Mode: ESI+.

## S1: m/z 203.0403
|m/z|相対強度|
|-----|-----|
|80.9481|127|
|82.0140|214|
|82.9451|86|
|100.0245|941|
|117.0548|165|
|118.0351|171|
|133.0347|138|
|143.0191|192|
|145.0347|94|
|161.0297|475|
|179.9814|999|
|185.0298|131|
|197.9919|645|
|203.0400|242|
Mass differences fit H2O to 185.0298, C2H2O to 161.0297, C2H4O2 to 143.0191. Formula: undetermined. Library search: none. Elutes at 1.0 min.

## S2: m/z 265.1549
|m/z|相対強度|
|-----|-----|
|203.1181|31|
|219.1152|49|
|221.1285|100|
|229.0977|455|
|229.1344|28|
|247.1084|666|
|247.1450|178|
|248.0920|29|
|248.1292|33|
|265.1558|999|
Composition C14H21N2O3+; not identified further. A better scan would help confirm this. Elutes at 2.8 min.

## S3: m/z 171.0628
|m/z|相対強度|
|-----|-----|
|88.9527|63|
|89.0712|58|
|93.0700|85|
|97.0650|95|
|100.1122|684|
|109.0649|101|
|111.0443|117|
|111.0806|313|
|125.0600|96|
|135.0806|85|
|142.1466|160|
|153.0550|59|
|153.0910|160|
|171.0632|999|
Tentative composition C6H12NaO4+. This spectrum alone may not be enough to confirm it. Some main peaks are unassigned, so the spectrum may be mixed. Elutes at 2.6 min.

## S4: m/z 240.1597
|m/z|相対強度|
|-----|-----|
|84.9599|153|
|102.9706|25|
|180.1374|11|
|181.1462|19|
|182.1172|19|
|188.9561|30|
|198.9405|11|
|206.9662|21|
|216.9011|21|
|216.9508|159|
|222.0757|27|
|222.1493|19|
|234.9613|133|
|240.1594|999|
Tentative composition C13H22NO3+. A better scan would help confirm this. Elutes at 1.1 min.

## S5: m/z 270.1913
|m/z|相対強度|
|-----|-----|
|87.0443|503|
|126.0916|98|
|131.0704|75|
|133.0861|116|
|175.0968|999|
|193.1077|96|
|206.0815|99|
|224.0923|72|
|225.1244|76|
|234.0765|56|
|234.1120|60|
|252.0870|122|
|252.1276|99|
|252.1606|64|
Formula: undetermined. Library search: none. Elutes at 2.2 min.

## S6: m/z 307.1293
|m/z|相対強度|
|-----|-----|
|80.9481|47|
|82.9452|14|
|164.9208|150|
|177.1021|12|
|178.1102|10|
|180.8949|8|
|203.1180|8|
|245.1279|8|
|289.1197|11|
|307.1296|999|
Composition C15H19N2O5+; not identified further. A better scan would help confirm this. Elutes at 1.0 min.

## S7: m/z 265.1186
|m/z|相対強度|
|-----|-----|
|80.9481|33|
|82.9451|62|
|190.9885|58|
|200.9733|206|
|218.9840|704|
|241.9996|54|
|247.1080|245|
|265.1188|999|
Composition C13H17N2O4+; not identified further. A better scan would help confirm this. Elutes at 1.3 min.

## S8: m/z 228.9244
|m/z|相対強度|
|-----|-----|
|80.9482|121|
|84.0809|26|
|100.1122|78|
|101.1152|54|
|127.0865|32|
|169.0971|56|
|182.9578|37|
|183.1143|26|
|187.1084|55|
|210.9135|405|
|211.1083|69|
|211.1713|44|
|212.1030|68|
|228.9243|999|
Likely inorganic or metal-containing ion. A better scan would help confirm this. (p = 0.78). Elutes at 1.0 min.

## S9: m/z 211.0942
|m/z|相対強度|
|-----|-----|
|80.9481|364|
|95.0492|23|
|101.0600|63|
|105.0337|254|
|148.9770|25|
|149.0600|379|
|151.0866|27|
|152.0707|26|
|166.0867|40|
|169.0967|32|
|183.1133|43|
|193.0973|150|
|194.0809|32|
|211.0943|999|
Composition C9H16NaO4+; not identified further. Elutes at 1.2 min.

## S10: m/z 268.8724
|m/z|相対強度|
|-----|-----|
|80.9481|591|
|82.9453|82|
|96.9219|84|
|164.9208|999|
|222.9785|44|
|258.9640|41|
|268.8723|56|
Likely inorganic or metal-containing ion. (p = 0.80). Elutes at 1.0 min.

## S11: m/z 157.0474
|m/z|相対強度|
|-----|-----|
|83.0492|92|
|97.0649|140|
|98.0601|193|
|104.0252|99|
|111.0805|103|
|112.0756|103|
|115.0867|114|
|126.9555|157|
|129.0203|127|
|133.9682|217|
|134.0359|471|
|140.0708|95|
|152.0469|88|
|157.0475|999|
Formula: undetermined. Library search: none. Elutes at 1.0 min.

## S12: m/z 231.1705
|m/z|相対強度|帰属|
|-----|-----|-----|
|86.0967|80|C5H12N+ (C6H11NO3 lost)|
|100.0759|61|C5H10NO+ (C6H13NO2 lost)|
|111.0442|115|C6H7O2+ (C5H16N2O lost)|
|114.0914|122|C6H12NO+ (C5H11NO2 lost)|
|128.0708|205|C6H10NO2+ (C5H13NO lost)|
|132.1018|78|C6H14NO2+ (C5H9NO lost)|
|140.0707|58||
|168.1382|55|C10H18NO+ (CH5NO2 lost)|
|174.1278|67||
|196.1334|500|C11H18NO2+ (H2O + NH3 lost)|
|202.1228|999||
|213.1596|99|C11H21N2O2+ (H2O lost)|
|214.1439|266|C11H20NO3+ (NH3 lost)|
|231.1709|110|precursor|
C11H23N2O3+; most likely C11H22N2O3 as [M+H]+. No structure assigned. (p = 0.93). Elutes at 2.7 min.

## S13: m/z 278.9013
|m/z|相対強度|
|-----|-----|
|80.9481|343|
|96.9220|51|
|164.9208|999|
Likely inorganic or metal-containing ion. (p = 0.80). Elutes at 1.0 min.

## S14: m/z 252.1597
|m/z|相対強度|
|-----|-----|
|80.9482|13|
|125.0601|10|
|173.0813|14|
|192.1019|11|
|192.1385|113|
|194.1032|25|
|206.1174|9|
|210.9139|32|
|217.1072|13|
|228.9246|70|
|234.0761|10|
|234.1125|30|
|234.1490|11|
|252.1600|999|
Tentative composition C14H22NO3+. Elutes at 1.2 min.

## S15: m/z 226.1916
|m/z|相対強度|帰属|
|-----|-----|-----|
|82.0654|23|C5H8N+ (C7H16N2O lost)|
|83.0858|27|C6H11+ (C6H13N3O lost)|
|87.0443|88||
|100.1122|350|C6H14N+ (C6H10N2O lost)|
|110.0602|25|C6H8NO+ (C6H16N2 lost)|
|117.1388|49|C6H17N2+ (C6H7NO lost)|
|125.0711|19|C6H9N2O+ (C6H15N lost)|
|139.0865|46|C7H11N2O+ (C5H13N lost)|
|140.0344|38||
|180.1024|19||
|190.0865|25||
|208.0964|43||
|209.1650|84|C12H21N2O+ (NH3 lost)|
|226.1921|999|precursor|
C12H24N3O+; most likely C12H23N3O as [M+H]+. No structure assigned. (p = 0.86). Elutes at 2.2 min.

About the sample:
Source given for the study: environmental samples
Acquired on: Q Exactive
Material: reef water dissolved organic matter
Setting: coral reef
Dataset: Moorea2021 Diel PearlJam Recharge
Repository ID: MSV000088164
